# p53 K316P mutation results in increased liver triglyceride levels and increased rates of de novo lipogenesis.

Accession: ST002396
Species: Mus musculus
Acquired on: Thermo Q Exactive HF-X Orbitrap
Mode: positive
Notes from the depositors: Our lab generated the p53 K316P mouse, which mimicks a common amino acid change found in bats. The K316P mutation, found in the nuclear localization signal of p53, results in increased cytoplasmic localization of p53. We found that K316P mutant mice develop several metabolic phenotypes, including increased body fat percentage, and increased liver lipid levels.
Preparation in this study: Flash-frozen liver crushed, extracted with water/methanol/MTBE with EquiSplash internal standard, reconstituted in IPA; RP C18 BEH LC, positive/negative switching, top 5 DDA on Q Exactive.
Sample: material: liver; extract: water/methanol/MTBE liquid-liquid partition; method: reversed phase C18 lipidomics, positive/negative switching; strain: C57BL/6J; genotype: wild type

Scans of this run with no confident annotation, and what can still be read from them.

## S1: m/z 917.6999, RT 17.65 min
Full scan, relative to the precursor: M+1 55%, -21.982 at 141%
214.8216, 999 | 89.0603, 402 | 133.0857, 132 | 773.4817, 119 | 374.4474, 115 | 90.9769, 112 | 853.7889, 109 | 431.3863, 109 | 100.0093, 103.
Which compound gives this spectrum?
Composition C57H98KO6+; not identified further. This ion alone may not settle the call. Much of the strong signal is not assigned to this ion.

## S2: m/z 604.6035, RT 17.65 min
586.5916, 999 | 264.2685, 696 (C18H34N+) | 95.0860, 500 (C7H11+) | 364.3576, 487 (C24H46NO+) | 69.0705, 477 (C5H9+) | 81.0703, 436 (C6H9+) | 83.0859, 411 (C6H11+) | 67.0548, 377 (C5H7+) | 121.1013, 286 (C9H13+) | 97.1017, 273 (C7H13+) | 57.0706, 261 (C4H9+) | 135.1169, 237 (C10H15+) | 109.1015, 212 (C8H13+) | 55.0549, 170 (C4H7+) | 71.0860, 163 (C5H11+) | 93.0705, 158 (C7H9+) | 79.0547, 150 (C6H7+) | 111.1170, 136 (C8H15+) | 107.0857, 123 (C8H11+) | 123.1172, 107 (C9H15+) | 61.0030, 98 | 96.0892, 90 | 82.0740, 81 | 149.1322, 81 (C11H17+) | 265.2530, 79 (C18H33O+) | 252.2683, 77 | 282.2813, 65 (C18H36NO+) | 85.1015, 62 (C6H13+) | 340.3586, 58 (C22H46NO+) | 176.9935, 56 | 122.1056, 49 | 163.1485, 47 (C12H19+) | 89.0603, 46 | 94.0739, 44 | 95.9075, 40.
Annotation?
Composition C40H78NO2+; not identified further. Estimated probability 0.96. The spectrum may be mixed.

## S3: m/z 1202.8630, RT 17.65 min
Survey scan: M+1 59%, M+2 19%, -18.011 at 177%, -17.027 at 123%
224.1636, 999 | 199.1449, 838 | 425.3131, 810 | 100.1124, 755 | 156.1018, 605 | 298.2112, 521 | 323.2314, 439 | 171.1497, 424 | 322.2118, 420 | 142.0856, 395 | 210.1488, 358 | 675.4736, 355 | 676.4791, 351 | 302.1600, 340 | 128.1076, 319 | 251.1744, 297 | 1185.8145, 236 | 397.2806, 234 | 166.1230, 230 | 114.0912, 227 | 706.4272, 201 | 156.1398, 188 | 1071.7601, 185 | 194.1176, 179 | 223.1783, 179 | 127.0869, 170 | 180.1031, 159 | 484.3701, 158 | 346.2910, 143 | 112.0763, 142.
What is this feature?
Low-mass fragments fit 171.1497 C9H19N2O+, 166.1230 C10H16NO+, 128.1076 C7H14NO+, 127.0869 C6H11N2O+, 112.0763 C6H10NO+, 100.1124 C6H14N+.

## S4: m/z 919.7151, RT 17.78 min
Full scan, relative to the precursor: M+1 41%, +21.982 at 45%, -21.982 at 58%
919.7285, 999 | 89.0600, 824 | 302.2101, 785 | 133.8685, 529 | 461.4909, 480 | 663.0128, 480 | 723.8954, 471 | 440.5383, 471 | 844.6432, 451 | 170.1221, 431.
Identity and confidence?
Composition C57H100KO6+; not identified further. This ion alone may not settle the call.

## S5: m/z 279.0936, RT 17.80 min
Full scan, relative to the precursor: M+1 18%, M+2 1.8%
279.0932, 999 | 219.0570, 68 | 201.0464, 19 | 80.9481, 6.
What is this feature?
Ion formula probably C18H16OP+.

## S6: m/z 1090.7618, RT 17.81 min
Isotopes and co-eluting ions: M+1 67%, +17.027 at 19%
224.1643, 999 (C11H20N4O+•) | 142.0864, 798 (C7H12NO2+) | 199.1441, 647 (C10H19N2O2+) | 100.1125, 574 (C6H14N+) | 156.1021, 559 (C8H14NO2+) | 425.3129, 459 | 298.2123, 417 (C13H26N6O2+•) | 114.0917, 405 (C6H12NO+) | 694.4882, 323 | 323.2329, 320 | 397.2817, 306 | 128.1071, 294 (C7H14NO+) | 341.2174, 292 | 171.1495, 273 (C9H19N2O+) | 228.1346, 265 (C10H18N3O3+) | 270.1815, 254 (C13H24N3O3+) | 210.1488, 252 (C12H20NO2+) | 567.3862, 249 | 86.0969, 235 (C5H12N+) | 581.4031, 199 | 355.2338, 180 | 269.1859, 177 | 1090.7570, 167 (C55H100N11O11+ precursor) | 454.3037, 150 | 241.1908, 141 | 524.3801, 137 | 637.4590, 127 | 368.2909, 119 | 963.6589, 109 | 185.1286, 108 (C9H17N2O2+) | 157.0970, 107 (C7H13N2O2+) | 468.3175, 99 | 326.2440, 96 | 182.1176, 89 (C10H16NO2+) | 284.1963, 82 | 821.5799, 69.
Identity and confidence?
C55H100N11O11+; most likely C55H99N11O11 as [M+H]+. No structure assigned. Estimated probability 0.78.
Chance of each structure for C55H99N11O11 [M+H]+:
  CCC1NC(=O)CN(C)C(=O)C(C(C)C)N(C)C(=O)C(CC(C)C)N(C)C(=O)C(CC(C)C)N(C)C(=O)C(C)NC(=O)C(C)NC(=O)C(CC(C)C)N(C)C(=O)C(C(C)C)NC(=O)C(CC(C)C)N(C)C(=O)CN(C)C1=O 0.17
  other 0.83

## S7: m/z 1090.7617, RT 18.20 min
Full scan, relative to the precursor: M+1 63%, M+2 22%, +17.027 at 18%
224.1644, 999 | 142.0863, 924 (C7H12NO2+) | 199.1440, 599 (C10H19N2O2+) | 100.1125, 559 (C6H14N+) | 156.1018, 488 (C8H14NO2+) | 114.0916, 444 (C6H12NO+) | 425.3123, 428 | 298.2121, 388 (C13H26N6O2+•) | 694.4833, 292 | 397.2824, 271 | 128.1073, 261 (C7H14NO+) | 341.2174, 253 | 171.1489, 252 (C9H19N2O+) | 86.0969, 226 (C5H12N+) | 323.2336, 218 (C18H31N2O3+) | 581.4019, 211 | 567.3880, 208 | 270.1807, 202 (C11H22N6O2+•) | 355.2342, 200 | 228.1344, 192 (C10H18N3O3+) | 210.1496, 192 (C12H20NO2+) | 1090.7563, 172 (C55H100N11O11+ precursor) | 524.3787, 128 | 454.3000, 116 (C17H40N7O7+) | 468.3163, 115 (C18H42N7O7+) | 269.1863, 112 (C14H25N2O3+) | 368.2900, 102 (C16H34N9O+) | 637.4615, 99 | 157.0974, 99 (C7H13N2O2+) | 241.1906, 83 | 850.5619, 82 | 326.2444, 74 (C17H32N3O3+) | 284.1959, 73 (C10H22N9O+) | 963.6464, 72 | 100.0399, 70 (C4H6NO2+) | 185.1283, 69 (C9H17N2O2+).
Identity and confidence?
C55H100N11O11+; most likely C55H99N11O11 as [M+H]+. No structure assigned. Estimated probability 0.78.
Chance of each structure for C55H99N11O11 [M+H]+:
  CCC1NC(=O)CN(C)C(=O)C(C(C)C)N(C)C(=O)C(CC(C)C)N(C)C(=O)C(CC(C)C)N(C)C(=O)C(C)NC(=O)C(C)NC(=O)C(CC(C)C)N(C)C(=O)C(C(C)C)NC(=O)C(CC(C)C)N(C)C(=O)CN(C)C1=O 0.17
  other 0.83

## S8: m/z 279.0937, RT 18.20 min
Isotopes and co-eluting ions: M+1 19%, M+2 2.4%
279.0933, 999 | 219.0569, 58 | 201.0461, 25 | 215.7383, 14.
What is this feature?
Composition C18H16OP+; not identified further.

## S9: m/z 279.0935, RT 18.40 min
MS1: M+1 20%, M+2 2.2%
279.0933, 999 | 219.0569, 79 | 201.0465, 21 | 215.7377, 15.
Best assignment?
Composition C18H16OP+; not identified further.

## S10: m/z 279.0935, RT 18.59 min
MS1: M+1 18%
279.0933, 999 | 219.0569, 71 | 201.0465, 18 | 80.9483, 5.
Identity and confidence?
Ion formula probably C18H16OP+.

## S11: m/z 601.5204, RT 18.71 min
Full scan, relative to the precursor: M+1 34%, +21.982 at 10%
601.5179, 999 (C39H69O4+ precursor) | 81.0704, 913 (C6H9+) | 95.0860, 783 (C7H11+) | 67.0548, 654 (C5H7+) | 69.0705, 472 (C5H9+) | 109.1016, 422 (C8H13+) | 83.0861, 350 (C6H11+) | 97.1017, 337 (C7H13+) | 121.1017, 324 (C9H13+) | 55.0549, 255 (C4H7+) | 123.1173, 230 (C9H15+) | 93.0703, 228 (C7H9+) | 135.1170, 208 (C10H15+) | 107.0860, 207 (C8H11+) | 265.2529, 192 (C18H33O+) | 149.1331, 187 (C11H17+) | 263.2363, 184 | 137.1322, 158 (C10H17+) | 57.0706, 156 (C4H9+) | 61.0001, 149 | 79.0550, 132 (C6H7+) | 133.1015, 120 (C10H13+) | 111.1169, 116 (C8H15+) | 370.8734, 104 | 85.1016, 96 (C6H13+) | 61.0031, 94 | 439.4728, 92 | 98.8865, 91 | 119.0858, 91 (C9H11+) | 173.9781, 87 | 247.0798, 82 | 163.1481, 82 (C12H19+) | 123.0660, 77 (C4H11O4+) | 301.0511, 74.
Identity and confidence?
C39H69O4+; most likely C39H70O5 as [M+H-H2O]+. No structure assigned. Class: Glycerolipids. Estimated probability 0.89.

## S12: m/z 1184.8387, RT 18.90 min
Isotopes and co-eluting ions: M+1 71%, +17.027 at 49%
224.1649, 999 (C13H22NO2+) | 199.1440, 799 (C10H19N2O2+) | 298.2134, 774 (C15H28N3O3+) | 425.3112, 773 | 322.2124, 732 (C15H26N6O2+•) | 100.1123, 679 (C6H14N+) | 251.1753, 652 (C12H21N5O+•) | 675.4812, 621 | 156.1015, 557 | 142.0861, 505 (C7H12NO2+) | 171.1487, 484 | 210.1491, 469 (C12H20NO2+) | 323.2327, 460 (C16H29N5O2+•) | 128.1070, 421 (C7H14NO+) | 194.1172, 347 (C9H14N4O+•) | 270.1811, 303 (C11H22N6O2+•) | 223.1822, 302 (C13H23N2O+) | 114.0912, 294 (C6H12NO+) | 449.3097, 241 | 86.0971, 241 (C5H12N+) | 1184.8381, 239 (C62H110N11O11+ precursor) | 138.1278, 225 (C9H16N+) | 548.3817, 221 | 397.2801, 209 | 567.3894, 192 | 166.1212, 191 (C8H14N4+•) | 435.2975, 188 | 378.2740, 183 (C17H32N9O+) | 218.2641, 162 | 364.2583, 159 (C16H30N9O+) | 788.5578, 149 | 187.1121, 125 (C13H15O+) | 103.0670, 112 | 139.9066, 109.
Annotation?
[M+H]+ of C62H109N11O11; a weak lead is CC=CCC(C)C=C1C(=O)NC(CC)C(=O)N(C)CC(=O)N(C)C(CC(C)C)C(=O)NC(C(C)C)C(=O)N(C)C(CC(C)C)C(=O)NC(C)C(=O)NC(C)C(=O)N(C)C(CC(C)C)C(=O)N(C)C(CC(C)C)C(=O)N(C)C(C(C)C)C(=O)N1C or something close to it. Estimated probability 0.52.
Chance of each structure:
  CC=CCC(C)C=C1C(=O)NC(CC)C(=O)N(C)CC(=O)N(C)C(CC(C)C)C(=O)NC(C(C)C)C(=O)N(C)C(CC(C)C)C(=O)NC(C)C(=O)NC(C)C(=O)N(C)C(CC(C)C)C(=O)N(C)C(CC(C)C)C(=O)N(C)C(C(C)C)C(=O)N1C as [M+H]+ 0.21
  CC=CCC(C)C1CC(C)C2C(=O)N(C)C1C(=O)NC(CC)C(=O)N(C)CC(=O)N(C)C(CC(C)C)C(=O)NC(C(C)C)C(=O)N(C)C(CC(C)C)C(=O)NC(C)C(=O)NC(C)C(=O)N(C)C(CC(C)C)C(=O)N(C)C(CC(C)C)C(=O)N2C as [M+H]+ 0.05
  Isocyclosporin A, CC=CCC(C)C1OC(=O)C(C(C)C)N(C)C(=O)C(CC(C)C)N(C)C(=O)C(CC(C)C)N(C)C(=O)C(C)NC(=O)C(C)NC(=O)C(CC(C)C)N(C)C(=O)C(C(C)C)NC(=O)C(CC(C)C)N(C)C(=O)CN(C)C(=O)C(CC)NC(=O)C1NC as [M+H-H2O]+ 0.03
  other 0.71

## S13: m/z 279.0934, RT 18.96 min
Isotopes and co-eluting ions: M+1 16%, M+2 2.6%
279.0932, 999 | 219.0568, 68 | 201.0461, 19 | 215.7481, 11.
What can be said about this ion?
Composition C18H16OP+; not identified further. A better scan would help confirm this.

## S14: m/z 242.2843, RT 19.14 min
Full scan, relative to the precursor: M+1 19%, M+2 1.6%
242.2841, 999 (C16H36N+ precursor) | 142.1590, 29 (C9H20N+) | 186.2217, 21 (C12H28N+ loss of C4H8) | 184.2063, 8 (C12H26N+ loss of C4H10).
Best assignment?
Likely Tetrabutylammonium, CCCC[N+](CCCC)(CCCC)CCCC or a close isomer (C16H36N, [M]+). Class: Organonitrogen compounds. Estimated probability 0.88.
Chance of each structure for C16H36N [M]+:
  Tetrabutylammonium, CCCC[N+](CCCC)(CCCC)CCCC 0.48
  other 0.52

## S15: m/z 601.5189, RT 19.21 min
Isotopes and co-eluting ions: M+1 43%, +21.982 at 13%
601.5182, 999 (C39H69O4+ precursor) | 81.0704, 816 (C6H9+) | 95.0860, 710 (C7H11+) | 67.0548, 550 (C5H7+) | 69.0704, 435 (C5H9+) | 109.1014, 435 (C8H13+) | 83.0859, 396 (C6H11+) | 121.1010, 308 (C9H13+) | 97.1016, 292 (C7H13+) | 93.0701, 272 (C7H9+) | 55.0548, 262 (C4H7+) | 135.1166, 234 (C10H15+) | 123.1170, 219 (C9H15+) | 79.0547, 210 (C6H7+) | 107.0858, 194 (C8H11+) | 149.1326, 157 (C11H17+) | 263.2365, 123 | 111.1174, 122 (C8H15+) | 57.0705, 120 (C4H9+) | 265.2520, 99 | 137.1328, 98 (C10H17+) | 89.0603, 93 | 60.9993, 85 | 133.1013, 80 (C10H13+) | 195.2021, 66 | 542.9188, 64 | 161.1328, 62 (C12H17+) | 199.1840, 62 | 163.9949, 61 | 60.9964, 60.
Annotation?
C39H69O4+; most likely C39H70O5 as [M+H-H2O]+. No structure assigned. Estimated probability 0.90.

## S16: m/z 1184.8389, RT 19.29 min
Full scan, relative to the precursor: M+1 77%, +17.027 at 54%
224.1644, 999 | 425.3113, 821 | 100.1123, 800 (C6H14N+) | 199.1441, 797 (C10H19N2O2+) | 298.2127, 778 (C15H28N3O3+) | 322.2131, 743 (C17H28N3O3+) | 251.1748, 572 (C12H21N5O+•) | 156.1019, 549 (C8H14NO2+) | 210.1489, 522 (C12H20NO2+) | 323.2326, 469 | 675.4781, 462 | 223.1808, 450 (C13H23N2O+) | 171.1494, 420 (C9H19N2O+) | 128.1077, 383 (C7H14NO+) | 548.3789, 375 | 397.2822, 350 | 218.2713, 300 | 138.1283, 266 (C9H16N+) | 114.0918, 261 (C6H12NO+) | 194.1180, 249 (C11H16NO2+) | 1071.7428, 245 (C57H99N8O11+) | 270.1816, 223 (C13H24N3O3+) | 142.0868, 211 (C7H12NO2+) | 166.1230, 201 (C10H16NO+) | 449.3092, 197 (C19H41N6O6+) | 435.2951, 193 | 86.0968, 185 (C5H12N+) | 694.4848, 160 | 182.1176, 157 (C10H16NO2+) | 264.1273, 148 (C17H16N2O+•) | 674.3980, 123 | 86.0419, 116.
Annotation?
[M+H]+ of C62H109N11O11; a weak lead is CC=CCC(C)C=C1C(=O)NC(CC)C(=O)N(C)CC(=O)N(C)C(CC(C)C)C(=O)NC(C(C)C)C(=O)N(C)C(CC(C)C)C(=O)NC(C)C(=O)NC(C)C(=O)N(C)C(CC(C)C)C(=O)N(C)C(CC(C)C)C(=O)N(C)C(C(C)C)C(=O)N1C or something close to it. Estimated probability 0.52.
Chance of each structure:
  CC=CCC(C)C=C1C(=O)NC(CC)C(=O)N(C)CC(=O)N(C)C(CC(C)C)C(=O)NC(C(C)C)C(=O)N(C)C(CC(C)C)C(=O)NC(C)C(=O)NC(C)C(=O)N(C)C(CC(C)C)C(=O)N(C)C(CC(C)C)C(=O)N(C)C(C(C)C)C(=O)N1C as [M+H]+ 0.21
  CC=CCC(C)C1CC(C)C2C(=O)N(C)C1C(=O)NC(CC)C(=O)N(C)CC(=O)N(C)C(CC(C)C)C(=O)NC(C(C)C)C(=O)N(C)C(CC(C)C)C(=O)NC(C)C(=O)NC(C)C(=O)N(C)C(CC(C)C)C(=O)N(C)C(CC(C)C)C(=O)N2C as [M+H]+ 0.05
  Isocyclosporin A, CC=CCC(C)C1OC(=O)C(C(C)C)N(C)C(=O)C(CC(C)C)N(C)C(=O)C(CC(C)C)N(C)C(=O)C(C)NC(=O)C(C)NC(=O)C(CC(C)C)N(C)C(=O)C(C(C)C)NC(=O)C(CC(C)C)N(C)C(=O)CN(C)C(=O)C(CC)NC(=O)C1NC as [M+H-H2O]+ 0.03
  other 0.71
